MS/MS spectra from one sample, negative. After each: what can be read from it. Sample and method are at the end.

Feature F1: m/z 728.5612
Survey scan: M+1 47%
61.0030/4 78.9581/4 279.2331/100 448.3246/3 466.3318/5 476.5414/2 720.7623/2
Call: Ion C41H79NO7P-, likely [M-H]- of C41H80NO7P; structure open. Estimated probability 0.99. Retention 673 s.
Peaks: 466.3318: C23H49NO6P-; 279.2331: C18H31O2-

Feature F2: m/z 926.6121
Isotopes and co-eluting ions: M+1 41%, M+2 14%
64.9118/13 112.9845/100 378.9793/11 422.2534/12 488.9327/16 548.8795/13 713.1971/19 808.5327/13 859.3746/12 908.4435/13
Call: The ion is C48H90NNaO12P-. This ion alone may not settle the call. Retention 673 s.

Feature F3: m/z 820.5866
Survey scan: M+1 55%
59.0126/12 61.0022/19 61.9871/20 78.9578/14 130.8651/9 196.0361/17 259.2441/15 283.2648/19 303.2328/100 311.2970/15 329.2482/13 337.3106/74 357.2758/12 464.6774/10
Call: The ion is C47H83NO8P-. A better scan would help confirm this. Retention 675 s.

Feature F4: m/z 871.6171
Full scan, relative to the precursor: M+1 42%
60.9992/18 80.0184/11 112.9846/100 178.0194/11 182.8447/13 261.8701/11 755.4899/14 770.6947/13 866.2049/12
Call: Best ion formula, uncertain: C45H89N2NaO10P-. This ion alone may not settle the call. Retention 675 s.

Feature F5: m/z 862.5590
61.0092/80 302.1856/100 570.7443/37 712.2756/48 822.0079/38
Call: The ion is C46H82NNaO10P-. This ion alone may not settle the call. The spectrum may be mixed. Retention 676 s.

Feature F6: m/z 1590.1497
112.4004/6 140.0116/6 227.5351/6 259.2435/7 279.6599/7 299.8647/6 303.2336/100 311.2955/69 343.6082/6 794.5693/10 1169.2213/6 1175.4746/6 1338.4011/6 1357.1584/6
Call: [2M-H]- of PE 40:4, C45H82NO8P. This ion alone may not settle the call. Estimated probability 0.93. Retention 677 s.
Peaks: 311.2955: C20H39O2-; 303.2336: C20H31O2-; 259.2435: C19H31-; 140.0116: C2H7NO4P-

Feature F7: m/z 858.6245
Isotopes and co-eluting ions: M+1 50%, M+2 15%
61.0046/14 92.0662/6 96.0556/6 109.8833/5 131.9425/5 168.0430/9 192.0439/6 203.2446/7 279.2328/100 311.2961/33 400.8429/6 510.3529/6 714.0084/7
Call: Probably PC 38:2, C46H88NO8P, as [M+HCOO]-. A better scan would help confirm this. Estimated probability 0.75. Retention 679 s.
Peaks: 311.2961: C20H39O2-; 279.2328: C18H31O2-; 192.0439: C6H11NO4P-; 168.0430: C4H11NO4P-

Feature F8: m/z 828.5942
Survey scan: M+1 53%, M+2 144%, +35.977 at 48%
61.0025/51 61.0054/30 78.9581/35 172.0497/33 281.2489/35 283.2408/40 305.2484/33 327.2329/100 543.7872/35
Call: The ion is C49H83NO7P-. A better scan would help confirm this. Retention 680 s.

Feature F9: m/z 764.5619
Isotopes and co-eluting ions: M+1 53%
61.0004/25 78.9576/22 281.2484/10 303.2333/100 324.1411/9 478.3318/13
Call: Probably PC O-36:5, C44H80NO7P, as [M-H]-. A better scan would help confirm this. Estimated probability 0.77. Retention 680 s.
Peaks: 478.3318: C24H49NO6P-; 303.2333: C20H31O2-; 281.2484: C18H33O2-

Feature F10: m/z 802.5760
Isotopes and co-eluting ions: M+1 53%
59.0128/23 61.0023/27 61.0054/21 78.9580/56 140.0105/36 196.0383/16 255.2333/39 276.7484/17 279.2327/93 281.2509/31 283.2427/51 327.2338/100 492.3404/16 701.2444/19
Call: A weak lead: PE O-42:7, C47H82NO7P, [M-H]-. Estimated probability 0.66. Retention 681 s.
Peaks: 492.3404: C29H49O4P-•; 327.2338: C22H31O2-; 281.2509: C18H33O2-; 279.2327: C18H31O2-; 255.2333: C16H31O2-; 196.0383: C5H11NO5P-

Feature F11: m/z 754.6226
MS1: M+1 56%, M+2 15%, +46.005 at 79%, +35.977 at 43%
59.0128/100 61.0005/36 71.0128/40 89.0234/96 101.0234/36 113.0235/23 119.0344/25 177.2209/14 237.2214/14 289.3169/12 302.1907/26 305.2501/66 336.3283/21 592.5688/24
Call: The ion is C44H84NO8-. Retention 681 s.

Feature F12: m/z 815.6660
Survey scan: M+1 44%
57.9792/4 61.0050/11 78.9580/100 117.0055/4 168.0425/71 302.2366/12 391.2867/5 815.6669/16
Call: Best ion formula, uncertain: C46H92N2O7P-. This ion alone may not settle the call. Retention 684 s.

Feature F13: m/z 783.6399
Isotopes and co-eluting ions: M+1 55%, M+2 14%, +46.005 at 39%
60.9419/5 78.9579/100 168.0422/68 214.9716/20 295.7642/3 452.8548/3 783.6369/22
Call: Best ion formula, uncertain: C45H88N2O6P-. This ion alone may not settle the call. Retention 685 s.

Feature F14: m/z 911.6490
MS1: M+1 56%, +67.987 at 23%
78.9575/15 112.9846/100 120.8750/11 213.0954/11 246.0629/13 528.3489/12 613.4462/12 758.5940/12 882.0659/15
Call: The ion is C48H93N2NaO10P-. This ion alone may not settle the call. Retention 688 s.

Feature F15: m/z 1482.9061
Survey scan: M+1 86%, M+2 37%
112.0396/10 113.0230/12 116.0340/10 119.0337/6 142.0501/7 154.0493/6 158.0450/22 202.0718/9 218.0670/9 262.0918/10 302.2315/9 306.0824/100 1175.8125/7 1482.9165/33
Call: Best ion formula, uncertain: C73H132N3O27-. Class: Sphingolipids. A better scan would help confirm this. Estimated probability 0.71. Retention 688 s.
Structure candidates for C73H133N3O27 [M-H]-, most likely first: CCCCCCCCCCCCCC=CC(O)C(COC1OC(CO)C(OC2OC(CO)C(OC3OC(CO)C(O)C(O)C3NC(C)=O)C(OC3(C(=O)O)CC(O)C(NC(=O)CO)C(C(O)C(O)CO)O3)C2O)C(O)C1O)NC(=O)CCCCCCCCCCCCCCCCCCCCCCC 0.14; GM2 t18:0/24:1, CCCCCCCCC=CCCCCCCCCCCCCCC(=O)NC(COC1OC(CO)C(OC2OC(CO)C(OC3OC(CO)C(O)C(O)C3NC(C)=O)C(OC3(C(=O)O)CC(O)C(NC(C)=O)C(C(O)C(O)CO)O3)C2O)C(O)C1O)C(O)C(O)CCCCCCCCCCCCCC 0.03; something else 0.83
Peaks: 1482.9165: precursor; 1175.8125: C63H115O19-; 218.0670: C8H12NO6-; 113.0230: C3H3N3O2-•

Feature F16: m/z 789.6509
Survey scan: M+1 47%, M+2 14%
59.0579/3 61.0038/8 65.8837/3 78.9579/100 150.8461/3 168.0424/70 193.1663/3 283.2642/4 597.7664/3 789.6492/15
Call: Best ion formula, uncertain: C44H90N2O7P-. This ion alone may not settle the call. Retention 688 s.

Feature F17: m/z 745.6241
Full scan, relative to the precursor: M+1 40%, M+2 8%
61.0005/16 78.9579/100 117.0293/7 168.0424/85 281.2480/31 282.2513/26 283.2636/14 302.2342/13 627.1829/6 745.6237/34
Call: Best ion formula, uncertain: C42H86N2O6P-. This ion alone may not settle the call. Retention 688 s.

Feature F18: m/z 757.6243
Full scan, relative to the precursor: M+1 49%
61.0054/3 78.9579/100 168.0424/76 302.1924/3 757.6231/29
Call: Best ion formula, uncertain: C43H86N2O6P-. This ion alone may not settle the call. Retention 689 s.

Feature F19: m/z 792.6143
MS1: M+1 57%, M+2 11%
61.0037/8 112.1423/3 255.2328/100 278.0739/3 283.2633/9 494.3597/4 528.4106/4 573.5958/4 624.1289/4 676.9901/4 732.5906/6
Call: Probably PE O-36:0, C41H84NO7P, as [M+CH3COO]-. This ion alone may not settle the call. Estimated probability 0.72. Retention 691 s.
Peaks: 732.5906: C41H83NO7P-; 255.2328: C16H31O2-

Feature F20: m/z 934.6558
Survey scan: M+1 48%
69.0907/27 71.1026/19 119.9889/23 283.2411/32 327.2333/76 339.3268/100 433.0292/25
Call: Best ion formula, uncertain: C53H93NO10P-. Class: Glycerophospholipids. Estimated probability 0.72. Retention 691 s.
Peaks: 339.3268: C22H43O2-

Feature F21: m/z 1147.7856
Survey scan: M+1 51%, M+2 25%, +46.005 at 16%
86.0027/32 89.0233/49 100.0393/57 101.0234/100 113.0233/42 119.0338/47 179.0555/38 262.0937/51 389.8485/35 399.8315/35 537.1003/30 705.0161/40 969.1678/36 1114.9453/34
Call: Best ion formula, uncertain: C60H111N2O18-. Retention 692 s.

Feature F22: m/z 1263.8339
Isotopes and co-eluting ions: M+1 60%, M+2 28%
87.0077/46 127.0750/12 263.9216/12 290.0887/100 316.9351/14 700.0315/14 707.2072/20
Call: Tentatively GM3 d20:1/22:0, CCCCCCCCCCCCCCCC=CC(O)C(COC1OC(CO)C(OC2OC(CO)C(O)C(OC3(C(=O)O)CC(O)C(NC(C)=O)C(C(O)C(O)CO)O3)C2O)C(O)C1O)NC(=O)CCCCCCCCCCCCCCCCCCCCC or a related isomer (C65H120N2O21, [M-H]-). Retention 692 s.

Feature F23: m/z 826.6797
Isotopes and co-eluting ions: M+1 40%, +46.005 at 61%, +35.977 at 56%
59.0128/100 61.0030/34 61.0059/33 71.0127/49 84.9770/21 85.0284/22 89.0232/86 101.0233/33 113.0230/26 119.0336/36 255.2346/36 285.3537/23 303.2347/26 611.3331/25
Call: Best ion formula, uncertain: C48H92NO9-. This ion alone may not settle the call. Retention 693 s.

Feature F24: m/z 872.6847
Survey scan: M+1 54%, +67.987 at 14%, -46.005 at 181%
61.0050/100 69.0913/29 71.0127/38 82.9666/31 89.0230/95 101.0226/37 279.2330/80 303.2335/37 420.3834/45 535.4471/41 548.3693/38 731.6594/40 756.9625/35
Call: Best ion formula, uncertain: C49H94NO11-. Retention 695 s.

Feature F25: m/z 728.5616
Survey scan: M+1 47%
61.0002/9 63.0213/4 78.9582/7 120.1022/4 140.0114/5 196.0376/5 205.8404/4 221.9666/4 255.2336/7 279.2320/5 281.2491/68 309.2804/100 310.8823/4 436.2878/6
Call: Ion C41H79NO7P-, likely [M-H]- of C41H80NO7P; structure open. Class: Glycerophospholipids. Estimated probability 0.95. Retention 696 s.
Peaks: 309.2804: C20H37O2-; 281.2491: C18H33O2-; 255.2336: C16H31O2-; 140.0114: C2H7NO4P-

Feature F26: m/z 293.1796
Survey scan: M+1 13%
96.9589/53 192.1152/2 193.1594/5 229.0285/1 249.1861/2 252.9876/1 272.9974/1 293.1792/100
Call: Ion C14H29O4S-, likely [M-H]- of C14H30O4S; structure open. Retention 698 s.

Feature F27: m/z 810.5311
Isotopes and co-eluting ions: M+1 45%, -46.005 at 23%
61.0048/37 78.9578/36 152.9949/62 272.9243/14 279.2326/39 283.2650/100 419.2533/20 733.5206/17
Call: The ion is C44H77NO10P-. Retention 699 s.

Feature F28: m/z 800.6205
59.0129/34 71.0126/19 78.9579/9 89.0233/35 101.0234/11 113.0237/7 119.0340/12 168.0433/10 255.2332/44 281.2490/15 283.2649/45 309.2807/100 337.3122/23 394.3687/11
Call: Ion C45H87NO8P-, likely [M-H]- of C45H88NO8P; structure open. Estimated probability 0.91. The spectrum may be mixed. Retention 700 s.
Structure candidates for C45H88NO8P [M-H]-, most likely first: CCCCCCCCC=CCCCCCCCCCCCC(=O)OC(COC(=O)CCCCCCCCCCCCCCC)COP(=O)(O)OCCN(C)C 0.18; CCCCCCCCC=CCCCCCCCCCCCC(=O)OCC(COP(=O)(O)OCCN(C)C)OC(=O)CCCCCCCCCCCCCCC 0.07; something else 0.75
Peaks: 394.3687: C25H48NO2-; 337.3122: C22H41O2-; 309.2807: C20H37O2-; 283.2649: C18H35O2-; 281.2490: C18H33O2-; 255.2332: C16H31O2-; 168.0433: C4H11NO4P-

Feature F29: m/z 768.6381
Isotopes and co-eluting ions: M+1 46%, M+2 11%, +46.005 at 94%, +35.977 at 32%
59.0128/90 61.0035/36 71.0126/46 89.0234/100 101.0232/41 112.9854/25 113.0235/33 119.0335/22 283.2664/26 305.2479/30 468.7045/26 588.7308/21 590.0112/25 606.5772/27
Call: Best ion formula, uncertain: C45H86NO8-. This ion alone may not settle the call. Retention 700 s.

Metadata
Organism or sample type: Mus musculus
Acquired on: Thermo Q Exactive HF-X Orbitrap
Genotype: wild type
Extract: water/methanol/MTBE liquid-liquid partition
Material: liver
Strain: C57BL/6J
Method: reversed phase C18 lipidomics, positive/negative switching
Sample metadata: experimental factor(s): p53 +/+
Project: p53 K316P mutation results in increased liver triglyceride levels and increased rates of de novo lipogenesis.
